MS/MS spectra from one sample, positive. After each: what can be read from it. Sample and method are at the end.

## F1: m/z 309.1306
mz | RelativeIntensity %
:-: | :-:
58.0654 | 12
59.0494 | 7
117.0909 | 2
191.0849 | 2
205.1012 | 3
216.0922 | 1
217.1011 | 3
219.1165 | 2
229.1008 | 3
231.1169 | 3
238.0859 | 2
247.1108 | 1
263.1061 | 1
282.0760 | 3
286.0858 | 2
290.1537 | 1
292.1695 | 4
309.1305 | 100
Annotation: Tentative composition C14H22NaO6+. This ion alone may not settle the call. Observed at 3.7 min.

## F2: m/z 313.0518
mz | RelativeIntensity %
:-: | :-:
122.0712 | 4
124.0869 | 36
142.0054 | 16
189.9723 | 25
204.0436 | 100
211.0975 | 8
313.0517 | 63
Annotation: Ion formula C12H14ClN4O2S+; adduct and structure open. Observed at 3.7 min.

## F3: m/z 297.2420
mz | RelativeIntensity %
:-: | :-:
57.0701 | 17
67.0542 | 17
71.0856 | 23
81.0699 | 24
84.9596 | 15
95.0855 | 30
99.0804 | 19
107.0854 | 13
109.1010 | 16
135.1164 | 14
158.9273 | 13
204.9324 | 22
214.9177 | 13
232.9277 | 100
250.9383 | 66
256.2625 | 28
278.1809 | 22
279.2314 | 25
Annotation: Ion formula C18H33O3+; adduct and structure open. Some main peaks are unassigned, so the spectrum may be mixed. Observed at 3.6 min.

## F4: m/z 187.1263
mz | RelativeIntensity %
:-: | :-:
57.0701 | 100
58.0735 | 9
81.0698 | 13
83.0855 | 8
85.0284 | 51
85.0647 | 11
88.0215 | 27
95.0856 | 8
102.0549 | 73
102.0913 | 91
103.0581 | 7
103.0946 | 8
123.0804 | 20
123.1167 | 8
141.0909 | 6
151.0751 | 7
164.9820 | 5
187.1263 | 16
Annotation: Tentative composition C9H19N2S+. The call may need more than this one scan. Some main peaks are unassigned, so the spectrum may be mixed. Observed at 3.6 min.

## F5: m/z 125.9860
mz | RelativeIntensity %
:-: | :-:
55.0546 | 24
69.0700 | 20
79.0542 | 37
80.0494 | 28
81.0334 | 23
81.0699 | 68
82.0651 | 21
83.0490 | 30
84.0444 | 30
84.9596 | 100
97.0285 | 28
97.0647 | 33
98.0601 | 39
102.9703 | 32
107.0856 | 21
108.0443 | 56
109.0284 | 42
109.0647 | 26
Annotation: No confident formula. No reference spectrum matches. Observed at 3.4 min.

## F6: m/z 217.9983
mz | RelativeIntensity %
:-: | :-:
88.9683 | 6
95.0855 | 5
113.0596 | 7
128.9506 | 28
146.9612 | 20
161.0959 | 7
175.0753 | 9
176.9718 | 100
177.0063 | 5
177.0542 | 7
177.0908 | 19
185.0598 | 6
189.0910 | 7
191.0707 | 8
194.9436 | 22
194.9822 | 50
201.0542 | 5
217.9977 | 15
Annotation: Reads as iron adduct ion (FeC5H10N2O4+). Observed at 3.6 min.

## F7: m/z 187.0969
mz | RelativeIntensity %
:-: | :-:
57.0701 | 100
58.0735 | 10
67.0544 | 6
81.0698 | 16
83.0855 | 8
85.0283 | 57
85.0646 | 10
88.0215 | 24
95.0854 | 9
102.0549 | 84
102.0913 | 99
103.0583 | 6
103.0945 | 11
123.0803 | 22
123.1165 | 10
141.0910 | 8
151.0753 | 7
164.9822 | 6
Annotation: Tentative composition C9H15O4+. Observed at 3.5 min.

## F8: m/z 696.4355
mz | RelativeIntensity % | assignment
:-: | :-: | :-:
87.0441 | 17 | C4H7O2+
89.0596 | 100 | C4H9O2+ from *CCOCCO
131.0706 | 5 | C6H11O3+
133.0858 | 68 | C6H13O3+ from *CCOCCOCCO
177.1120 | 18 | C8H17O4+ from *CCOCCOCCOCCO
Annotation: [M+NH4]+ of C30H62O16, probably HO-PEG15-OH, OCCOCCOCCOCCOCCOCCOCCOCCOCCOCCOCCOCCOCCOCCOCCO. Likely class: Organooxygen compounds. Observed at 3.5 min.
Chance of each structure for C30H62O16 [M+NH4]+: HO-PEG15-OH, OCCOCCOCCOCCOCCOCCOCCOCCOCCOCCOCCOCCOCCOCCOCCO: 89%; something else: 11%

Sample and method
Mass spectrometer: Q Exactive
Study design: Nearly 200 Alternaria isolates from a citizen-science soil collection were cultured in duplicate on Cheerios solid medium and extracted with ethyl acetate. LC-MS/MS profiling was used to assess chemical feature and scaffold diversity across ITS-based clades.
Extract: ethyl acetate
Method: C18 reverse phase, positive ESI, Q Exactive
Run type: standard
Project: Chemical and Genetic Fungal Diversity
Accession: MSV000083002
